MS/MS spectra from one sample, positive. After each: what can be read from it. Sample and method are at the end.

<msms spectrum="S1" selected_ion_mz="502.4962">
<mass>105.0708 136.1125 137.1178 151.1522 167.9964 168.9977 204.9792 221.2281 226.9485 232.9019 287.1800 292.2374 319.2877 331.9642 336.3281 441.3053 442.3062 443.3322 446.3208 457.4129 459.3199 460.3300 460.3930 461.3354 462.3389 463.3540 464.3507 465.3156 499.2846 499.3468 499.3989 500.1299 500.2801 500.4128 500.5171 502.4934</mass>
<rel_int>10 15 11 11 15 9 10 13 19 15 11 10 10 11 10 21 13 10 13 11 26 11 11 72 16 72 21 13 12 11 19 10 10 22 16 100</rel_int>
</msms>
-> Best ion formula, uncertain: C32H65NNaO+. This ion alone may not settle the call. Some main peaks are unassigned, so the spectrum may be mixed. Observed at 823 s.

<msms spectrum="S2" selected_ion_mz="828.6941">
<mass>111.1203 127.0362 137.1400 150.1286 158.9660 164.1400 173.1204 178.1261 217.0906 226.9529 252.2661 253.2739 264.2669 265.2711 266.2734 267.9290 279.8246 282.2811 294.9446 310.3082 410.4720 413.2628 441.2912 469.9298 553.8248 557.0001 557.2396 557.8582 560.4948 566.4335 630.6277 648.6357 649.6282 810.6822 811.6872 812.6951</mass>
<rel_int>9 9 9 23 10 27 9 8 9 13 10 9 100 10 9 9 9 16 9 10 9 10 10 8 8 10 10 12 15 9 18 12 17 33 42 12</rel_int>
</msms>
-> Probably HexCer 42:1;O3, C48H93NO9, as [M+H]+. (p = 0.75). Observed at 819 s.
Assigned peaks: 150.1286 C10H16N+; 252.2661 C17H34N+; 264.2669 C18H34N+; 282.2811 C18H36NO+; 310.3082 C20H40NO+; 410.4720 C28H60N+; 648.6357 C46H82N+; 649.6282 C46H81O+; 810.6822 C48H92NO8+ (H2O lost)

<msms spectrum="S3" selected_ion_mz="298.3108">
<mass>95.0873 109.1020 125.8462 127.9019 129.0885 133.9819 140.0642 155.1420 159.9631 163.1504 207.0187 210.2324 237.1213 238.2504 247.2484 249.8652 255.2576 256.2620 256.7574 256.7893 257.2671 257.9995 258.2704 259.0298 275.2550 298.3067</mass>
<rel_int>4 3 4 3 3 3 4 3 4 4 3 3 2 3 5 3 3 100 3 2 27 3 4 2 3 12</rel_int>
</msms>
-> Likely formula C19H39NO ([M+H]+, ion C19H40NO+). This scan alone may not settle the call. (p = 0.80). Observed at 766 s.
Assigned peaks: 256.2620 C16H34NO+ (C3H6 lost); 298.3067 C19H40NO+ precursor
Ranked candidates for C19H39NO [M+H]+: Palmitoylisopropylamide, CCCCCCCCCCCCCCCC(=O)NC(C)C 0.11; none of these 0.89

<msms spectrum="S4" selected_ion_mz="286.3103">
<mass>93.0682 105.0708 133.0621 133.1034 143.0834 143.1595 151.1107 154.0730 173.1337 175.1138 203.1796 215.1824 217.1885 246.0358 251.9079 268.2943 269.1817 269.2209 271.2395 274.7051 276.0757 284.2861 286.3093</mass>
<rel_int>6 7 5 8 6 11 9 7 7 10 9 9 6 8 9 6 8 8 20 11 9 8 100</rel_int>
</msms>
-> Best ion formula, uncertain: C18H40NO+. This scan alone may not settle the call. Observed at 752 s.

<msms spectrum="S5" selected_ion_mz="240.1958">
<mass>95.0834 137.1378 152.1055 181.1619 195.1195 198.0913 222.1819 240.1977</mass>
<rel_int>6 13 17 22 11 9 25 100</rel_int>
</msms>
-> Best ion formula, uncertain: C14H26NO2+. This scan alone may not settle the call. Observed at 789 s.

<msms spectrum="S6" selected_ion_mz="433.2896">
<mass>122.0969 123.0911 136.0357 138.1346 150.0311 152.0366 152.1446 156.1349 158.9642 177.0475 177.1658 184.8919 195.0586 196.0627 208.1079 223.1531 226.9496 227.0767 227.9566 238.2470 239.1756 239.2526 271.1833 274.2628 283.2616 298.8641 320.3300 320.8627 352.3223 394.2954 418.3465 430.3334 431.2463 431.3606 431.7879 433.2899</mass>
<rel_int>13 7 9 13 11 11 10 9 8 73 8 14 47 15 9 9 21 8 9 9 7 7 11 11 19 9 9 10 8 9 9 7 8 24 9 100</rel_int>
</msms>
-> Composition C25H41N2O2S+; not identified further. This scan alone may not settle the call. Observed at 800 s.

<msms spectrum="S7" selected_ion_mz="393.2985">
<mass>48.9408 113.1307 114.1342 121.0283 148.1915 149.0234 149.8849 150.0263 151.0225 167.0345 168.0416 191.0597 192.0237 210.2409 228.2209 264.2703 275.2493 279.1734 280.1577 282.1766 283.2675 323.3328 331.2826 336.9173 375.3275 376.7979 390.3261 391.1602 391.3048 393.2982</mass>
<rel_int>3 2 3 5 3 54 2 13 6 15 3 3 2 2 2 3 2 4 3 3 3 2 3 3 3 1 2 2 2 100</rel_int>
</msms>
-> Best ion formula, uncertain: C22H42NaO4+. This scan alone may not settle the call. Observed at 796 s.

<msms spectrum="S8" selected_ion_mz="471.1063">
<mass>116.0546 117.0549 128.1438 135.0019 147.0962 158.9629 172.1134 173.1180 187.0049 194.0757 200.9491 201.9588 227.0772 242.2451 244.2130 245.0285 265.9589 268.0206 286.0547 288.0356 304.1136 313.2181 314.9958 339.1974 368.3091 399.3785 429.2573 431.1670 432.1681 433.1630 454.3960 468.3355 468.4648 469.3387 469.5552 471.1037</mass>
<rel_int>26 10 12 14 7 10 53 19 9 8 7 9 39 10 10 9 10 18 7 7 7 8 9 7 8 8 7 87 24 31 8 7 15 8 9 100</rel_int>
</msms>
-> Mass differences fit C8H13NO5 to 268.0206. By mass alone: 128.1438 C8H18N+. Observed at 775 s.

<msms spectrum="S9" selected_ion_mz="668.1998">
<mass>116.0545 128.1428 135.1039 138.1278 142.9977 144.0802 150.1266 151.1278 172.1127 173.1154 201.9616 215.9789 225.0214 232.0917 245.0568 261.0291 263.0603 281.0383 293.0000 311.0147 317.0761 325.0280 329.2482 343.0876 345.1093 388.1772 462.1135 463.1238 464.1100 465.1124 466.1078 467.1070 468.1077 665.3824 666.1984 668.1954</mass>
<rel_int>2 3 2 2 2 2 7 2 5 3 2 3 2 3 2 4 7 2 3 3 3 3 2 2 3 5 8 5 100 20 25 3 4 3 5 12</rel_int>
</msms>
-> Tentative formulas, best first: C33H34NO14+, score 0.10. Observed at 784 s.

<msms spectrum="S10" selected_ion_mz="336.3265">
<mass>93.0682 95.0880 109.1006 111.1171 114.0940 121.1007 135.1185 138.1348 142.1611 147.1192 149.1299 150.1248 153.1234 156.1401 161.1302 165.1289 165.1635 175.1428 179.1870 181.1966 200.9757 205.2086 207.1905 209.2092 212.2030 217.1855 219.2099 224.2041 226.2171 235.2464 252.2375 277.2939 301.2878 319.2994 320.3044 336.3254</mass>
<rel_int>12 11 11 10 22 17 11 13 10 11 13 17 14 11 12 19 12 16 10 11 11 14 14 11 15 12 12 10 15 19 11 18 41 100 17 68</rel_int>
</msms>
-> Best ion formula, uncertain: C22H42NO+. This scan alone may not settle the call. Observed at 766 s.

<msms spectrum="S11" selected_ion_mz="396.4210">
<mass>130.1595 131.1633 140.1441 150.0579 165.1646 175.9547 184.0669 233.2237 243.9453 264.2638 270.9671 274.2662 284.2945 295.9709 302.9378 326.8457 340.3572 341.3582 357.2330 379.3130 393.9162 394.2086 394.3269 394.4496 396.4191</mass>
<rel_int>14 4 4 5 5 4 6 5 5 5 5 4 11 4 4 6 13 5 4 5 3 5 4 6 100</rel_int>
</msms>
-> Best ion formula, uncertain: C26H54NO+. Observed at 810 s.

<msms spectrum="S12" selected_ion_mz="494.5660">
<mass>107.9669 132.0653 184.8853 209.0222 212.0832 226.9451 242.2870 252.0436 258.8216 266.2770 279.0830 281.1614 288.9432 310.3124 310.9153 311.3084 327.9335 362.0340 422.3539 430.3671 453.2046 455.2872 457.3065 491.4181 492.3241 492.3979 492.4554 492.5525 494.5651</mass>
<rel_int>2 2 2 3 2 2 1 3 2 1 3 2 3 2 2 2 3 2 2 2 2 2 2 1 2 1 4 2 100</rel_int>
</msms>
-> Best ion formula, uncertain: C34H72N+. This scan alone may not settle the call. Observed at 748 s.

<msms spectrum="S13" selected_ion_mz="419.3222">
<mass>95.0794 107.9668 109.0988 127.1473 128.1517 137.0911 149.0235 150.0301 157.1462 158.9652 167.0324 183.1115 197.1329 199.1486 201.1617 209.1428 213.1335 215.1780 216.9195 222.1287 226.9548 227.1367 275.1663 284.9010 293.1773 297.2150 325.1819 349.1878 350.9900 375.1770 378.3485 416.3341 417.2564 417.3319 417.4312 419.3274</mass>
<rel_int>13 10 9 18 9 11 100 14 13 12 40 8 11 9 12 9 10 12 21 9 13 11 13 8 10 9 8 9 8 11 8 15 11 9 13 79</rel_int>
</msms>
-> By mass alone: 127.1473 C9H19+. Observed at 819 s.

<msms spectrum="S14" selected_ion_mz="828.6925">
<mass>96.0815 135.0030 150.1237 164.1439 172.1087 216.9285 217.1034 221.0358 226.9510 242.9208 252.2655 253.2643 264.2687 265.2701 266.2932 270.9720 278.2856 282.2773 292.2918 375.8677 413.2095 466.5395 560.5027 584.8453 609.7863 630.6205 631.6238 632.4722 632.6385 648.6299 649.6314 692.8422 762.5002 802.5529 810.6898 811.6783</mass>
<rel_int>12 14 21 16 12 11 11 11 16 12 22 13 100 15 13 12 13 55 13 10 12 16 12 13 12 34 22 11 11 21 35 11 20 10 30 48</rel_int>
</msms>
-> Best ion formula, uncertain: C48H94NO9+. (p = 0.58). Observed at 820 s.
Assigned peaks: 96.0815 C6H10N+; 164.1439 C11H18N+; 252.2655 C17H34N+; 264.2687 C18H34N+; 278.2856 C19H36N+; 282.2773 C18H36NO+; 630.6205 C42H80NO2+; 632.4722 C34H66NO9+; 632.6385 C42H82NO2+; 648.6299 C42H82NO3+; 649.6314 C46H81O+

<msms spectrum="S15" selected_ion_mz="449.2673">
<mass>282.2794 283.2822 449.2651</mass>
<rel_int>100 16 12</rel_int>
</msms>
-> Likely formula C25H40N2OS2 ([M+H]+, ion C25H41N2OS2+). (p = 0.71). Observed at 799 s.
Assigned peaks: 282.2794 C18H36NO+; 449.2651 C25H41N2OS2+ precursor
Ranked candidates for C25H40N2OS2 [M+H]+: CCCCCCCCCCCCCCCC(=O)NCCSc1nc2ccccc2s1 (in silico) 0.21; none of these 0.79

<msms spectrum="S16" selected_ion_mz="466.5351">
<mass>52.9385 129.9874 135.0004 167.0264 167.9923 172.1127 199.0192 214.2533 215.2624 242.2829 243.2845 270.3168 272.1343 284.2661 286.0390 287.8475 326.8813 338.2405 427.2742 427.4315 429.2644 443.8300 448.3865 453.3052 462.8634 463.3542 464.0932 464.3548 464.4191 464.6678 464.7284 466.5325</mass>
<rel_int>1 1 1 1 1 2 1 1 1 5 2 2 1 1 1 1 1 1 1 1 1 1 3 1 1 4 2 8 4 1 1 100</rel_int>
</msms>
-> Best ion formula, uncertain: C32H68N+. This scan alone may not settle the call. Observed at 809 s.

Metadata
Organism: Streptococcus vestibularis
Instrument: maXis
Preparation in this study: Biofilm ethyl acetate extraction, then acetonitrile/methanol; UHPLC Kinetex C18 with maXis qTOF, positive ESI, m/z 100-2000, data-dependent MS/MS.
Material: biofilm extract
Study: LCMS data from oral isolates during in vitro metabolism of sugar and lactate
Tags: oral bacteria
Repository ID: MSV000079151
